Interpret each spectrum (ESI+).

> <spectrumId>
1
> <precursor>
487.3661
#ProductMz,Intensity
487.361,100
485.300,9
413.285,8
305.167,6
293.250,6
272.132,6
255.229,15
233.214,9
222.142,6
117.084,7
Not annotated. tR 6.7 min.

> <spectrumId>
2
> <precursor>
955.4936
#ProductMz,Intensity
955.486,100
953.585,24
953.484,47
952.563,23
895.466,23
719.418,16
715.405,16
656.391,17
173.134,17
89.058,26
Unknown. tR 6.8 min.

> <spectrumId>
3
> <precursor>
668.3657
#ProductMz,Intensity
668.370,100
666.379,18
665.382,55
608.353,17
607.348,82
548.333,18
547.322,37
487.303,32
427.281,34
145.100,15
Low-mass fragments fit 145.100 C11H13+. tR 6.8 min.

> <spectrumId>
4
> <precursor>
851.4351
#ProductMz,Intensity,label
851.433,100,precursor
849.491,9,
848.048,9,
793.488,9,
791.418,14,
671.360,13,
611.339,11,
551.338,23,C25H52NaO11+
285.238,10,
199.150,9,
Best ion formula, uncertain: C42H68NaO16+. A better scan would help confirm this. Estimated probability 0.76. tR 6.8 min.

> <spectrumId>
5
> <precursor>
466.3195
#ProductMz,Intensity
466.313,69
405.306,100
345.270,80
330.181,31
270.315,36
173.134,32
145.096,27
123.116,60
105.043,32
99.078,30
Low-mass fragments fit 145.096 C6H13N2O2+, 123.116 C9H15+. tR 7.7 min.

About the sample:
Organism: Homo sapiens
MS platform: maXis
Preparation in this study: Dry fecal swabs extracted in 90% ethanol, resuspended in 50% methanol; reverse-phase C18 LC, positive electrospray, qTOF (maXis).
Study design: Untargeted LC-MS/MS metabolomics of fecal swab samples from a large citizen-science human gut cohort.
Material: feces
Clinical group: healthy
Extract: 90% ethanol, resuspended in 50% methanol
Title: AmericanGut3K dataset
Tags: Fecal
Accession: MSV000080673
